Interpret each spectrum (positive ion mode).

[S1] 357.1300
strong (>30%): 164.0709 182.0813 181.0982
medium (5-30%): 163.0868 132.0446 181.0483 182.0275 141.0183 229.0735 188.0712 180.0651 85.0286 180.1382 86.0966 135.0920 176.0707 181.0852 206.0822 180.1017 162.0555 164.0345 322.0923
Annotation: Mass differences fit C6H8O6 to 181.0982. Formula candidates: C15H21N2O8+ 0.80; C16H17N6O4+ 0.12. Top candidate: [M+H]+ of C15H20N2O8. Assuming C15H21N2O8+: main product ions: 322.0923 C15H16NO7+, 206.0822 C11H12NO3+, 188.0712 C11H10NO2+, 182.0813 C9H12NO3+, 181.0982 C9H13N2O2+, 181.0852 C10H13O3+, 180.1382 C11H18NO+, 180.1017 C10H14NO2+, 180.0651 C9H10NO3+, 176.0707 C10H10NO2+, 164.0709 C9H10NO2+, 164.0345 C8H6NO3+, 163.0868 C9H11N2O+, 162.0555 C9H8NO2+, 141.0183 C6H5O4+, 135.0920 C8H11N2+, 132.0446 C8H6NO+, 86.0966 C5H12N+, 85.0286 C4H5O2+. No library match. tR 63 s.

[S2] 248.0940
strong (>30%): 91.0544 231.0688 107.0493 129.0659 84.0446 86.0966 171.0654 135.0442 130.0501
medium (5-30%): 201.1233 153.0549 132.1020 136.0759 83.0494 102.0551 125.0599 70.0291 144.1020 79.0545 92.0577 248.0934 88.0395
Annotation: C13H14NO4+; most likely C13H13NO4 as [M+H]+. No structure assigned. tR 64 s.
Fragment ions: 70.0291 C3H4NO+; 79.0545 C6H7+; 83.0494 C5H7O+; 84.0446 C4H6NO+; 88.0395 C3H6NO2+; 91.0544 C7H7+; 102.0551 C4H8NO2+; 107.0493 C7H7O+; 125.0599 C7H9O2+; 130.0501 C5H8NO3+; 135.0442 C8H7O2+; 136.0759 C8H10NO+; 153.0549 C8H9O3+ (C5H5NO lost); 171.0654 C8H11O4+ (C5H3N lost); 248.0934 C13H14NO4+ (precursor)

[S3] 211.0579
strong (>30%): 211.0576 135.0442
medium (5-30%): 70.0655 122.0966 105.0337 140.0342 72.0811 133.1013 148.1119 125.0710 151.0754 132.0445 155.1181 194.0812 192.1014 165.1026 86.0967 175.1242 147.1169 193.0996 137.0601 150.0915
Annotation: Small ions: 140.0342 C6H6NO3+. No confident formula. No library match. tR 64 s.

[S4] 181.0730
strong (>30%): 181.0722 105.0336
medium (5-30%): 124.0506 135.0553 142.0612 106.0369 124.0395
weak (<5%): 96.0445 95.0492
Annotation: Ion formula C7H9N4O2+; adduct and structure open. tR 64 s.

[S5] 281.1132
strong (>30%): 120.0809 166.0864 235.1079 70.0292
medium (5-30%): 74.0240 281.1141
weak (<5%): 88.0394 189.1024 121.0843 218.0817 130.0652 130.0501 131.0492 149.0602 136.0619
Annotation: Tentatively beta-aspartyl-phenylalanine, NC(CC(=O)NC(Cc1ccccc1)C(=O)O)C(=O)O (C13H16N2O5, [M+H]+). tR 65 s.
Fragment ions: 70.0292 C3H4NO+; 74.0240 C2H4NO2+; 88.0394 C3H6NO2+; 120.0809 C8H10N+; 166.0864 C9H12NO2+; 189.1024 C11H13N2O+ (C2H4O4 lost); 235.1079 C12H15N2O3+ (CH2O2 lost); 281.1141 C13H17N2O5+ (precursor)
Possible structures for C13H16N2O5 [M+H]+ (probability): 62% beta-aspartyl-phenylalanine, NC(CC(=O)NC(Cc1ccccc1)C(=O)O)C(=O)O; 5% Asp-Phe, NC(CC(=O)O)C(=O)NC(Cc1ccccc1)C(=O)O; 33% something else

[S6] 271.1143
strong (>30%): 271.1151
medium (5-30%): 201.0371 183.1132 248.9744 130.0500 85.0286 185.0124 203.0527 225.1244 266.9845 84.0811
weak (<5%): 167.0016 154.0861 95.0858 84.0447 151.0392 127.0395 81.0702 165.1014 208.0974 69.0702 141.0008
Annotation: Mass differences fit C5H8 to 203.0527. Small ions: 95.0858 C7H11+, 85.0286 C4H5O2+, 81.0702 C6H9+, 69.0702 C5H9+. No confident formula. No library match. tR 66 s.

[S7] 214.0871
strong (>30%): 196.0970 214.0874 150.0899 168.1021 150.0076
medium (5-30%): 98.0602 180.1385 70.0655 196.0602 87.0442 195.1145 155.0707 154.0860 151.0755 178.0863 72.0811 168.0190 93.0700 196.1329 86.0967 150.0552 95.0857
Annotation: Best ion formula, uncertain: C8H17NNaO2S+. Another ion of the same compound would help confirm this. tR 67 s.

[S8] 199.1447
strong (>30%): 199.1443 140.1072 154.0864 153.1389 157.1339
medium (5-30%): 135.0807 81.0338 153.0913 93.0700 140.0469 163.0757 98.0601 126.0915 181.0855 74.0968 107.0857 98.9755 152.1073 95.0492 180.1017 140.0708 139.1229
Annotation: C10H19N2O2+; most likely C10H18N2O2 as [M+H]+. No structure assigned. tR 67 s.
Fragment ions: 74.0968 C4H12N+; 81.0338 C5H5O+; 93.0700 C7H9+; 95.0492 C6H7O+; 98.0601 C5H8NO+; 107.0857 C8H11+ (C2H8N2O2 lost); 126.0915 C7H12NO+ (C3H7NO lost); 135.0807 C9H11O+ (CH8N2O lost); 139.1229 C8H15N2+ (C2H4O2 lost); 140.0708 C7H10NO2+ (C3H9N lost); 140.1072 C8H14NO+ (C2H5NO lost); 152.1073 C9H14NO+ (CH5NO lost); 153.0913 C9H13O2+ (CH6N2 lost); 153.1389 C9H17N2+ (CH2O2 lost); 154.0864 C8H12NO2+ (C2H7N lost); 157.1339 C8H17N2O+ (C2H2O lost); 199.1443 C10H19N2O2+ (precursor)

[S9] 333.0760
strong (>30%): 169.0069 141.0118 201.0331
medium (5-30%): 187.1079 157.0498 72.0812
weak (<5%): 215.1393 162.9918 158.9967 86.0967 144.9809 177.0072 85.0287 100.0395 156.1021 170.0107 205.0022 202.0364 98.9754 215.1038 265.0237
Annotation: Likely COC(=O)Cc1cn(C2OC(CO)C(O)C2O)c(=S)[nH]c1=O (C12H16N2O7S, [M+H]+). Class: Pyrimidine nucleosides. tR 68 s.
Fragment ions: 72.0812 C4H10N+; 141.0118 C5H5N2OS+; 157.0498 C7H9O4+; 158.9967 C2H7O6S+; 169.0069 C6H5N2O2S+; 187.1079 C8H15N2O3+; 201.0331 C7H9N2O3S+ (*n1cc(CC(=O)OC)c(=O)[nH]c1=S)
Possible structures (probability): 73% COC(=O)Cc1cn(C2OC(CO)C(O)C2O)c(=S)[nH]c1=O as [M+H]+; 4% COC(=O)CSc1[nH]c(=O)cc[n+]1C1OC(CO)C(O)C1O as [M+H]+; 23% something else

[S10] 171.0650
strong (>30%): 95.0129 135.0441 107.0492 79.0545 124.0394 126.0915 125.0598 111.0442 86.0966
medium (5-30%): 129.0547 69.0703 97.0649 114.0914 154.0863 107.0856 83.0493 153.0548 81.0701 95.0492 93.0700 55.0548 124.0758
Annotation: Mass differences fit 2 H2O to 135.0441, CH2O2 to 125.0598, C2H4O2 to 111.0442, CH2O2 + H2O to 107.0492. Small ions: 95.0129 C5H3O2+, 93.0700 C7H9+, 81.0701 C6H9+, 79.0545 C6H7+, 69.0703 C5H9+, 55.0548 C4H7+. No confident formula. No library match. tR 68 s.

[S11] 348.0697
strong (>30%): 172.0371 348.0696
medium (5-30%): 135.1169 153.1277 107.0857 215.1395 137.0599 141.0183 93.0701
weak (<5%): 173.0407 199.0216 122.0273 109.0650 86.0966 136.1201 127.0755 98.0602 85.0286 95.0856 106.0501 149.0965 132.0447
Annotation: C14H15NNaO8+; most likely C14H15NO8 as [M+Na]+. No structure assigned. Class: Organooxygen compounds. tR 68 s.
Fragment ions: 93.0701 C7H9+; 107.0857 C8H11+; 137.0599 C8H9O2+; 141.0183 C6H5O4+; 172.0371 C8H7NNaO2+; 199.0216 C6H8NaO6+; 348.0696 C14H15NNaO8+ (precursor)

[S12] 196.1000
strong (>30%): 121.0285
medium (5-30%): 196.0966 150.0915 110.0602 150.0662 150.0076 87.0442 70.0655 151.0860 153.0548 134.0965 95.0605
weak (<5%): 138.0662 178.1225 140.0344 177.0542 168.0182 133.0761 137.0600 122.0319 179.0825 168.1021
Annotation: No confident formula. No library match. tR 68 s.

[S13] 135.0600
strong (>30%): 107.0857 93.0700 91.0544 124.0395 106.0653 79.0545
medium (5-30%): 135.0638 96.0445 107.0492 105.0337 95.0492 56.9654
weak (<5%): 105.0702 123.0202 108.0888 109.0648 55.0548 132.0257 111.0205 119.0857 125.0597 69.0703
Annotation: No confident formula. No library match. tR 69 s.

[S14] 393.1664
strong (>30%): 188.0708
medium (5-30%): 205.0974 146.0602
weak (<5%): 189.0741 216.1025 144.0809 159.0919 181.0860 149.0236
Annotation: Formula candidates: C19H25N2O7+ 0.35. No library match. tR 69 s.

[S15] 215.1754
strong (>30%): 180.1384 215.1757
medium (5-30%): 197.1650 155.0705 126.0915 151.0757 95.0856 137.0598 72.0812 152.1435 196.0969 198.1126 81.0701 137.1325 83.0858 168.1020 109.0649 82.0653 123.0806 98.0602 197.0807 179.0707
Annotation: C11H23N2O2+; most likely C11H22N2O2 as [M+H]+. No structure assigned. tR 70 s.
Fragment ions: 72.0812 C4H10N+; 81.0701 C6H9+; 82.0653 C5H8N+; 83.0858 C6H11+; 95.0856 C7H11+; 98.0602 C5H8NO+; 109.0649 C7H9O+; 123.0806 C8H11O+ (C3H12N2O lost); 126.0915 C7H12NO+ (C4H11NO lost); 137.1325 C10H17+ (CH6N2O2 lost); 152.1435 C10H18N+ (CH5NO2 lost); 180.1384 C11H18NO+ (H2O + NH3 lost); 197.1650 C11H21N2O+ (H2O lost); 215.1757 C11H23N2O2+ (precursor)

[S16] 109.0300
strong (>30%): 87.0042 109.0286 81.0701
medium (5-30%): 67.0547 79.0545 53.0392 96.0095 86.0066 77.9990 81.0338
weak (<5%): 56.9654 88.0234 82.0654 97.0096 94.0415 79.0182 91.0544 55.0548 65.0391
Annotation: Small ions: 81.0338 C5H5O+, 53.0392 C4H5+. No confident formula. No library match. tR 71 s.

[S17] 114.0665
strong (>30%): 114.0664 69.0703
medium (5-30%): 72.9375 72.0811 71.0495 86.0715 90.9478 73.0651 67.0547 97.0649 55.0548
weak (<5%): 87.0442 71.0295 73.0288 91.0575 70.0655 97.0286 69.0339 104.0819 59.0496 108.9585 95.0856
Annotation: Best ion formula, uncertain: C4H8N3O+. This scan alone may not settle the call. tR 72 s.

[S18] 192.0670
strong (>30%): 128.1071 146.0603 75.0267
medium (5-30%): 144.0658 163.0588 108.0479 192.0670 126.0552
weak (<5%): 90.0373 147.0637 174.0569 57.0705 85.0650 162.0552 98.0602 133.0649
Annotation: C10H10NO3+; most likely C10H9NO3 as [M+H]+. No structure assigned. Some main peaks are unassigned, so the spectrum may be mixed. tR 73 s.

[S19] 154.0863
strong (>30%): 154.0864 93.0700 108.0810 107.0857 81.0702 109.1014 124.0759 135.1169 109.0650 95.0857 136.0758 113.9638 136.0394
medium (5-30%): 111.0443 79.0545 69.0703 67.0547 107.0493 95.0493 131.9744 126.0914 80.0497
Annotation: Best ion formula, uncertain: C8H12NO2+. tR 76 s.
Fragment ions: 67.0547 C5H7+ (C3H5NO2 lost); 69.0703 C5H9+ (C3H3NO2 lost); 79.0545 C6H7+ (C2H5NO2 lost); 80.0497 C5H6N+ (C3H6O2 lost); 81.0702 C6H9+ (C2H3NO2 lost); 93.0700 C7H9+ (CH3NO2 lost); 95.0493 C6H7O+ (C2H5NO lost); 95.0857 C7H11+ (CHNO2 lost); 107.0493 C7H7O+ (CH5NO lost); 108.0810 C7H10N+ (CH2O2 lost); 109.0650 C7H9O+ (CH3NO lost); 111.0443 C6H7O2+ (C2H5N lost); 124.0759 C7H10NO+ (CH2O lost); 126.0914 C7H12NO+ (CO lost); 136.0758 C8H10NO+ (H2O lost); 154.0864 C8H12NO2+ (precursor)

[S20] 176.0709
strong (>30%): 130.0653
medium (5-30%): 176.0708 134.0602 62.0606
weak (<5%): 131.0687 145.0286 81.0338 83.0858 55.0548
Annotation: [M+H]+ of C10H9NO2; a weak lead is Indole-3-acetic acid, O=C(O)Cc1c[nH]c2ccccc12 or something close to it. Class: Indoles and derivatives. tR 77 s.
Fragment ions: 130.0653 C9H8N+ (CH2O2 lost); 134.0602 C8H8NO+ (C2H2O lost); 176.0708 C10H10NO2+ (precursor)
Possible structures for C10H9NO2 [M+H]+ (probability): 47% Indole-3-acetic acid, O=C(O)Cc1c[nH]c2ccccc12; 4% 1H-indol-3-ylmethyl formate, O=COCc1c[nH]c2ccccc12; 49% something else

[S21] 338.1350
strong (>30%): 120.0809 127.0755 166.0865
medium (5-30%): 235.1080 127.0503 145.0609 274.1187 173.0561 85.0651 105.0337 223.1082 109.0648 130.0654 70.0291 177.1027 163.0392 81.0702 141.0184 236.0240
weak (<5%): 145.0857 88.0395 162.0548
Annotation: [M+H]+ of C15H19N3O6; a weak lead is Asp-Gly-Phe, NC(CC(=O)O)C(=O)NCC(=O)NC(Cc1ccccc1)C(=O)O or something close to it. tR 77 s.
Fragment ions: 70.0291 C3H4NO+; 81.0702 C6H9+; 85.0651 C5H9O+; 88.0395 C3H6NO2+; 105.0337 C7H5O+; 109.0648 C7H9O+; 120.0809 C8H10N+; 127.0503 C5H7N2O2+; 127.0755 C7H11O2+; 130.0654 C9H8N+; 141.0184 C6H5O4+; 145.0609 C5H9N2O3+; 145.0857 C7H13O3+; 162.0548 C9H8NO2+; 163.0392 C9H7O3+; 166.0865 C9H12NO2+; 173.0561 C6H9N2O4+; 177.1027 C10H13N2O+; 223.1082 C11H15N2O3+; 235.1080 C12H15N2O3+; 274.1187 C14H16N3O3+ (CH2O2 + H2O lost)
Possible structures for C15H19N3O6 [M+H]+ (probability): 22% Asp-Gly-Phe, NC(CC(=O)O)C(=O)NCC(=O)NC(Cc1ccccc1)C(=O)O; 78% something else

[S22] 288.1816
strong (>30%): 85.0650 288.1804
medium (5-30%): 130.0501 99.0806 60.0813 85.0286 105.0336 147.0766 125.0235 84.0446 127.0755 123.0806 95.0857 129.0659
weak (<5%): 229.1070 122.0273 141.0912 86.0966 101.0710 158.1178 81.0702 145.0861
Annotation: C14H26NO5+; most likely C14H25NO5 as [M+H]+. No structure assigned. tR 78 s.
Fragment ions: 60.0813 C3H10N+; 84.0446 C4H6NO+; 85.0286 C4H5O2+; 85.0650 C5H9O+; 95.0857 C7H11+; 99.0806 C6H11O+; 105.0336 C7H5O+; 123.0806 C8H11O+; 125.0235 C6H5O3+; 127.0755 C7H11O2+; 130.0501 C5H8NO3+; 229.1070 C11H17O5+ (C3H9N lost); 288.1804 C14H26NO5+ (precursor)
Possible structures for C14H25NO5 [M+H]+ (probability): 9% C[N+](C)(C)CC(CC(=O)[O-])OC(=O)CC1CCCCO1 (in silico); 91% something else

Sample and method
Sample origin: Homo sapiens
Mass spectrometer: Q Exactive
Preparation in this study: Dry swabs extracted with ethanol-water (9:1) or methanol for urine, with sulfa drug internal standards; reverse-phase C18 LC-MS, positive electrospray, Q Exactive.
Material: urine
Method: C18 positive ESI, Q Exactive
Extract: methanol
Clinical group: healthy
Data set: Amerindians UrbanizationGradient
